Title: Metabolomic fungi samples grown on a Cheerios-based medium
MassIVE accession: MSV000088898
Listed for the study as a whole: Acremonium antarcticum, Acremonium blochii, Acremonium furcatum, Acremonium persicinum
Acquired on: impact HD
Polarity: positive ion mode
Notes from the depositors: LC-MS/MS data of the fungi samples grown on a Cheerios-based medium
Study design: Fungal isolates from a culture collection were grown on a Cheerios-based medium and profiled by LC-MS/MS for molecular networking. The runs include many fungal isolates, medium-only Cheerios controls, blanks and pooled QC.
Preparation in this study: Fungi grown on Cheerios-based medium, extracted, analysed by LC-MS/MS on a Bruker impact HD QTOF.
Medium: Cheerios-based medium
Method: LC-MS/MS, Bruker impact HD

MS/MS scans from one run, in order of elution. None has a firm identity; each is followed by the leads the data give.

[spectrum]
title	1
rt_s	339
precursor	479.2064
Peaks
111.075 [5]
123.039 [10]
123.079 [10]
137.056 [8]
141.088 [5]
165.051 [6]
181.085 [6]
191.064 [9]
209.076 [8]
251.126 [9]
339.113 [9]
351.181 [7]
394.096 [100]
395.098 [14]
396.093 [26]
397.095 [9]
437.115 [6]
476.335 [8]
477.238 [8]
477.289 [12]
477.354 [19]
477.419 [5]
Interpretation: Tentative composition C28H31O7+. This ion alone may not settle the call. Much of the strong signal is not assigned to this ion.

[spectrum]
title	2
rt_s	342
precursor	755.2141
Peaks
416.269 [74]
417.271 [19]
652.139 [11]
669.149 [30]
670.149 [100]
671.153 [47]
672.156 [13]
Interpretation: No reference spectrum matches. Tentative formulas, best first: C32H39N2O19+ (score 0.19, explains 98%).

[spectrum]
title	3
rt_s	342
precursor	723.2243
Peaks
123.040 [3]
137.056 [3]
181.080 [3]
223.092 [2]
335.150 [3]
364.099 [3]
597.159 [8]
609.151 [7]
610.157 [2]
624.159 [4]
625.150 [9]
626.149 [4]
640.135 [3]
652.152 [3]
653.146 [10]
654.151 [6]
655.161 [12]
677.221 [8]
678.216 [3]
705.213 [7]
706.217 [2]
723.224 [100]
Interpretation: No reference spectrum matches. Tentative formulas, best first: C32H39N2O17+ (score 0.29, explains 100%). Losses from the precursor: H2O to 705.213, CH2O2 to 677.221, C5H8 to 655.161.

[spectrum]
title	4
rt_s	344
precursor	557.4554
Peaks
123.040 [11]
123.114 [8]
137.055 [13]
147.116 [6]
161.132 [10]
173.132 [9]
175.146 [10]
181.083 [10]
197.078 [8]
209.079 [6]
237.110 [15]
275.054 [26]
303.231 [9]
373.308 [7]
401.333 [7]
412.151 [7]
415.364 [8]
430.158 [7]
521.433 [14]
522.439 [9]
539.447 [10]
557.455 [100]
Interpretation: Tentative composition C36H61O4+.

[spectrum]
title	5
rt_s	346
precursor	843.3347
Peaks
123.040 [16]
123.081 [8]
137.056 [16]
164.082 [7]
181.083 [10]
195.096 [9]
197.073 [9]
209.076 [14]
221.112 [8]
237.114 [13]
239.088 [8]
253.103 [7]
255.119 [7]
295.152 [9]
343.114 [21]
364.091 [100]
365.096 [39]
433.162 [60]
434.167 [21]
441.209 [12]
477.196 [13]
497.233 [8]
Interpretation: Tentative composition C48H52NaO12+. This scan alone may not settle the call.
Peak assignments: 255.119 C11H20NaO5+ | 253.103 C11H18NaO5+ | 239.088 C10H16NaO5+ | 181.083 C8H14NaO3+ | 137.056 C6H10NaO2+ | 123.081 C8H11O+

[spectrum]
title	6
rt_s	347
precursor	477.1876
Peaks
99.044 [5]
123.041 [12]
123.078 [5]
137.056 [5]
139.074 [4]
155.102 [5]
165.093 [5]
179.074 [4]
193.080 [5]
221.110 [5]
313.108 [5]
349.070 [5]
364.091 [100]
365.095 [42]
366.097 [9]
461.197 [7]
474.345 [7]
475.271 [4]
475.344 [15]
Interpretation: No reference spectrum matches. No confident formula.

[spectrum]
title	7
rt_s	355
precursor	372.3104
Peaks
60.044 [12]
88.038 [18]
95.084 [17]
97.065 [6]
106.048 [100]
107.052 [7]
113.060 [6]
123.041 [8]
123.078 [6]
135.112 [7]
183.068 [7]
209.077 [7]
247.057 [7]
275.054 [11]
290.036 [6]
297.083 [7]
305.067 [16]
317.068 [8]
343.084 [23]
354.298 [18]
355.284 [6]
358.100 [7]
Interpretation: Composition C21H42NO4+; not identified further. Much of the strong signal is not assigned to this ion.

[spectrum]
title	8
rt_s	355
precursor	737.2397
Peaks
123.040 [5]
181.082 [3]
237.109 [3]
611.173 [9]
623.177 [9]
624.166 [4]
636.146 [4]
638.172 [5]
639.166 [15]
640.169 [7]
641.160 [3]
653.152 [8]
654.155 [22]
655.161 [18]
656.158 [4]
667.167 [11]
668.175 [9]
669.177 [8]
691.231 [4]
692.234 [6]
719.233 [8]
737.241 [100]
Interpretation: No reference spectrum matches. Tentative formulas, best first: C33H41N2O17+ (score 0.44, explains 100%). Losses from the precursor: CH2O2 to 691.231, C5H8 to 669.177.

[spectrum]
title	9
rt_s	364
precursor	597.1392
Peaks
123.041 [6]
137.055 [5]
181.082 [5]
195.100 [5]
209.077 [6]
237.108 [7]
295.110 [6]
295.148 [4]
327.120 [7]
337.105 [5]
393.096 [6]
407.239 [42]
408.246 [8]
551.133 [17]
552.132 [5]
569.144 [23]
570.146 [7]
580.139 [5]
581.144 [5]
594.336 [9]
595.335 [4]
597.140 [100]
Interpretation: Composition C33H25O11+; not identified further. This ion alone may not settle the call.

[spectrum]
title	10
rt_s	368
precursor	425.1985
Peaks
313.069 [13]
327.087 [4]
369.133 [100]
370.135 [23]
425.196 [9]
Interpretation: [M+H]+ of C25H28O6; probably beta-Mangostin, COc1cc2oc3cc(O)c(OC)c(CC=C(C)C)c3c(=O)c2c(O)c1CC=C(C)C or a near isomer.
Structure candidates for C25H28O6 [M+H]+, most likely first: beta-Mangostin, COc1cc2oc3cc(O)c(OC)c(CC=C(C)C)c3c(=O)c2c(O)c1CC=C(C)C 0.19 | Cowaxanthone B, COc1cc2oc3cc(O)c(CC=C(C)C)c(O)c3c(=O)c2c(CC=C(C)C)c1OC 0.05 | not listed 0.76
Peak assignments: 425.196 C25H29O6+ precursor | 369.133 C21H21O6+ | 327.087 C18H15O6+ | 313.069 C17H13O6+

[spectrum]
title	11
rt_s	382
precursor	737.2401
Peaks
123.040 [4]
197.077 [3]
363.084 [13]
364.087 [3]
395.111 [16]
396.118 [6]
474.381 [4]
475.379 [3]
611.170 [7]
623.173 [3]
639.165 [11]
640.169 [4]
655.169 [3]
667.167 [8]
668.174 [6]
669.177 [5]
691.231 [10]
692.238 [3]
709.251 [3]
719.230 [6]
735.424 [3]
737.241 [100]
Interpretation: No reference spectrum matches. No confident formula. Losses from the precursor: H2O to 719.230, CH2O2 to 691.231, C5H8 to 669.177.

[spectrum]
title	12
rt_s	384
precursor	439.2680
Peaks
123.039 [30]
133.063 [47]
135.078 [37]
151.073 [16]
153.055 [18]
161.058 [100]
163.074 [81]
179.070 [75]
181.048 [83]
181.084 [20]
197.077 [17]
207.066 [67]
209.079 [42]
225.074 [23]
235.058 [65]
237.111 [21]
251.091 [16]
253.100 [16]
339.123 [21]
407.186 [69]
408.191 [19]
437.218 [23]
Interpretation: Likely formula C24H38O7 ([M+H]+, ion C24H39O7+).

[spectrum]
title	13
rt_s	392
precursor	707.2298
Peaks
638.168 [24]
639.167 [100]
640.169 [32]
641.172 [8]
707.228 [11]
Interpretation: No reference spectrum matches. Tentative formulas, best first: C32H39N2O16+ (score 0.11, explains 97%). Losses from the precursor: C5H8 to 639.167.

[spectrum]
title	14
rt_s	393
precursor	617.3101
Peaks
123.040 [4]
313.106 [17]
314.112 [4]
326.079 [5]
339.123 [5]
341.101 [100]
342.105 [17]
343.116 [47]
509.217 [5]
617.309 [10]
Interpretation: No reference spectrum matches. Tentative formulas, best first: C29H49N2O10S+ (score 0.16, explains 93%).

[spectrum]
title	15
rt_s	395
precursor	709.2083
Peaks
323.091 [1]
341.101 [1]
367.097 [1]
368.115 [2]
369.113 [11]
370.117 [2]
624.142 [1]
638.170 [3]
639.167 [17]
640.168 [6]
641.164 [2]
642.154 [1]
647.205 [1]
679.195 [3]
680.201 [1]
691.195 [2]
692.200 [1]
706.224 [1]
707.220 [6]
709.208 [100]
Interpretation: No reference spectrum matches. Tentative formulas, best first: C31H37N2O17+ (score 0.17, explains 86%). Losses from the precursor: H2O to 691.195, CH2O to 679.195.

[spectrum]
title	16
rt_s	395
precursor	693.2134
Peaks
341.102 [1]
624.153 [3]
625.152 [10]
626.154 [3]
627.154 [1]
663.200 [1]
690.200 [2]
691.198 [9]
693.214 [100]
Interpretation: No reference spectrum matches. Tentative formulas, best first: C31H37N2O16+ (score 0.19, explains 91%). Losses from the precursor: C5H8 to 625.152.

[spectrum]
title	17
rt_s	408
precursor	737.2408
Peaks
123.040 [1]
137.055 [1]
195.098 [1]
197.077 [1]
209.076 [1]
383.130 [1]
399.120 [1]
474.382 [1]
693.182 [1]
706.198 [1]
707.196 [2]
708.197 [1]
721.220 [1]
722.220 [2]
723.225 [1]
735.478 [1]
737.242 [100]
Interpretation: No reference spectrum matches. Tentative formulas, best first: C33H41N2O17+ (score 0.14, explains 83%). Losses from the precursor: CH5N to 706.198.

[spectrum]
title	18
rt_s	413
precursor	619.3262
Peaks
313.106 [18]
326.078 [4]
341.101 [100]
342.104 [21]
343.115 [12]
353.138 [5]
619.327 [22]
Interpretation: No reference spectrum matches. Tentative formulas, best first: C38H51O3S2+ (score 0.11, explains 100%).

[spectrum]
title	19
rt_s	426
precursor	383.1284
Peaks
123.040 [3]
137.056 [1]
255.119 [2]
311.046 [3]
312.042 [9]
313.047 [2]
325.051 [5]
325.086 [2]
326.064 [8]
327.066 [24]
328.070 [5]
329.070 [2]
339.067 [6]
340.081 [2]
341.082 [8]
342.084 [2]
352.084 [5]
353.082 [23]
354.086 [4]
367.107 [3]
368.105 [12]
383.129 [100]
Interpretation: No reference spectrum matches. No confident formula. Losses from the precursor: CH5N to 352.084, C3H6 to 341.082, C4H8 to 327.066.

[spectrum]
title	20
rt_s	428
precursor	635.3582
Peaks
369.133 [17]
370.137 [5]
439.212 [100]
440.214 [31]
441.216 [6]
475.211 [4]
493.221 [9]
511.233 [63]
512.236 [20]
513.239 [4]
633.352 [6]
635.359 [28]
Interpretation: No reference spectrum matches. Tentative formulas, best first: C39H47N4O4+ (score 0.09, explains 91%).

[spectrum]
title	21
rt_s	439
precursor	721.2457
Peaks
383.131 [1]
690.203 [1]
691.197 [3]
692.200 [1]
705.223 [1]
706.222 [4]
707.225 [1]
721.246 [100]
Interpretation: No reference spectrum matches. Tentative formulas, best first: C33H41N2O16+ (score 0.10, explains 100%). Losses from the precursor: CH5N to 690.203.

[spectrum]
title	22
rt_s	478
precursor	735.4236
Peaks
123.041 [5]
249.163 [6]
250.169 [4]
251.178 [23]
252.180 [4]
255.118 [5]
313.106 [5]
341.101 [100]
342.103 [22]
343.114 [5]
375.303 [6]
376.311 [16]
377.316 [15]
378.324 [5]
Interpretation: Tentative composition C47H59O7+.
Peak assignments: 377.316 C28H41+ | 375.303 C28H39+ | 343.114 C19H19O6+ | 341.101 C19H17O6+ | 313.106 C18H17O5+ | 251.178 C19H23+ | 249.163 C19H21+

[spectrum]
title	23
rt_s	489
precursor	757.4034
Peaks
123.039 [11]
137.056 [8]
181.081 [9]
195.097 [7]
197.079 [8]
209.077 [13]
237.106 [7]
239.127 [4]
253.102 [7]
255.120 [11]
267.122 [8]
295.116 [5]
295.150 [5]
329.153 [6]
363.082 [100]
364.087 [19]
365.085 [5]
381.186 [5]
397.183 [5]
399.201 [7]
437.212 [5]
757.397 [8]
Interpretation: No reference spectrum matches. No confident formula.
